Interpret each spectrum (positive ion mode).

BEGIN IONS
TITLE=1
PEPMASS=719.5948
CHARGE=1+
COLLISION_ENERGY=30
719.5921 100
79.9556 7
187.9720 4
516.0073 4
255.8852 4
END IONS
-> Tentative composition C46H80NaO4+. This ion alone may not settle the call. RT = 19.4 min

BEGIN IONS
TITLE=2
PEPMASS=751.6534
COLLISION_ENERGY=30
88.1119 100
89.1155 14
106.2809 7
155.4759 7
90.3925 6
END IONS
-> Tentative composition C45H87N2O6+. This ion alone may not settle the call. Estimated probability 0.63. The spectrum may be mixed. RT = 19.4 min

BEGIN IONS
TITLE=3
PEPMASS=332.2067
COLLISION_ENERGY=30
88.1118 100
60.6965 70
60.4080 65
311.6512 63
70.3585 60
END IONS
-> Tentative composition C16H30NO6+. A better scan would help confirm this. Some main peaks are unassigned, so the spectrum may be mixed. RT = 19.4 min

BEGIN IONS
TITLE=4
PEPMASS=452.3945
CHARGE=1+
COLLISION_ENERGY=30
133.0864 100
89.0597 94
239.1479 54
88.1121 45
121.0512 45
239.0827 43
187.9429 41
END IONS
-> Tentative composition C24H54NO6+. Class: Organooxygen compounds. Estimated probability 0.80. The spectrum may be mixed. RT = 19.4 min

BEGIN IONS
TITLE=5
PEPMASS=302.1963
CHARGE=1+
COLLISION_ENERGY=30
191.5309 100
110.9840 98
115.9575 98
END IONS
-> Tentative composition C15H28NO5+. A better scan would help confirm this. Some main peaks are unassigned, so the spectrum may be mixed. RT = 19.4 min

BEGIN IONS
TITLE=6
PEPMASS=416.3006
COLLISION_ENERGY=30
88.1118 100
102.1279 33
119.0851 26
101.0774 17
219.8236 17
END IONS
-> Tentative composition C22H42NO6+. A better scan would help confirm this. Estimated probability 0.79. The spectrum may be mixed. RT = 19.4 min

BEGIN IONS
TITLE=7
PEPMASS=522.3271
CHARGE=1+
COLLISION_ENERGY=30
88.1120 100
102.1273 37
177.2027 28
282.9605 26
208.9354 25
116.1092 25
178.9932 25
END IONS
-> Low-mass fragments fit 102.1273 C6H16N+, 88.1120 C5H14N+. Formula: undetermined. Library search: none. RT = 19.4 min

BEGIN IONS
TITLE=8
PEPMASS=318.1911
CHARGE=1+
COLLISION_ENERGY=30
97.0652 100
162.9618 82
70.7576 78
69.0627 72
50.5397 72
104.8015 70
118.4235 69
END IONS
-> Tentative composition C15H28NO6+. A better scan would help confirm this. Some main peaks are unassigned, so the spectrum may be mixed. RT = 19.4 min

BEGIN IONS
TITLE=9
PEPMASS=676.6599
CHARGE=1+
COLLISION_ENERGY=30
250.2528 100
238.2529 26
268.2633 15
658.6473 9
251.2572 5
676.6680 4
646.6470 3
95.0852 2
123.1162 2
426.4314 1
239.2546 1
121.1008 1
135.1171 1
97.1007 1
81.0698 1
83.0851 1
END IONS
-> Tentatively the lipid Cer 44:2;O2 (C44H85NO3, [M+H]+). Estimated probability 0.58. RT = 19.4 min

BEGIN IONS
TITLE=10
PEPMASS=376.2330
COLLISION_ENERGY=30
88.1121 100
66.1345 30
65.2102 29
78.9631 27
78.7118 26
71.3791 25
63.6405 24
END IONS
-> Tentative composition C18H34NO7+. A better scan would help confirm this. Some main peaks are unassigned, so the spectrum may be mixed. The spectrum may be mixed. RT = 19.4 min

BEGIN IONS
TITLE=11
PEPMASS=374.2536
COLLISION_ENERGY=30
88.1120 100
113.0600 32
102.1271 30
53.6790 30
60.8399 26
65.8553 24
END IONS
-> Tentative composition C19H36NO6+. A better scan would help confirm this. Estimated probability 0.87. RT = 19.4 min

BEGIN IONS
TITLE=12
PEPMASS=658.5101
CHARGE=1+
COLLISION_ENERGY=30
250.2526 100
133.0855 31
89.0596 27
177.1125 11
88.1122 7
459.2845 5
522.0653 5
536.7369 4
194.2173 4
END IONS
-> The ion is C33H72NO11+. Class: Organooxygen compounds. A better scan would help confirm this. Estimated probability 0.93. RT = 19.4 min

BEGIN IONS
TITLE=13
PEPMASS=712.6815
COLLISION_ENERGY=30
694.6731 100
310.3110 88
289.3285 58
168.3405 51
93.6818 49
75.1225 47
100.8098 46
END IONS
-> Tentative composition C44H90NO5+. Some main peaks are unassigned, so the spectrum may be mixed. The spectrum may be mixed. RT = 19.4 min

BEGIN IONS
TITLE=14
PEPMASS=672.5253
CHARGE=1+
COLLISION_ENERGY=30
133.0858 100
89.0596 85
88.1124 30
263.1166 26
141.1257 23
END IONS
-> Tentative composition C34H74NO11+. Estimated probability 0.72. RT = 19.4 min

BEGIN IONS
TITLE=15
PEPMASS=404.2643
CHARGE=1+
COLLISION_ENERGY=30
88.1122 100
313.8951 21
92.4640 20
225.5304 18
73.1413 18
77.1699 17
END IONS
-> Tentative composition C20H38NO7+. A better scan would help confirm this. Estimated probability 0.84. RT = 19.4 min

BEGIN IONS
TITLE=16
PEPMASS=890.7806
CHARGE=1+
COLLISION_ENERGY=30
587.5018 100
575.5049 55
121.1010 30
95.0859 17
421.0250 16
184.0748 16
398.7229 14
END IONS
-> Ion C55H104NO7+, likely [M+NH4]+ of C55H100O7; structure open. Estimated probability 0.85. RT = 19.4 min

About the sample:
Source: Caenorhabditis elegans
Acquired on: Thermo Orbitrap ID-X Tribrid
Study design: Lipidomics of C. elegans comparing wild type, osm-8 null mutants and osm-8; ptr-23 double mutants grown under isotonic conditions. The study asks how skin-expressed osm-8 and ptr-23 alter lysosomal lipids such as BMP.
Method: positive mode lipidomics, C18
Time: day 1 adult
Genotype: osm-8(dr170) mutant
Material: whole worms (day 1 adults)
Medium: NGM plates with OP50, 51 mM NaCl
Title: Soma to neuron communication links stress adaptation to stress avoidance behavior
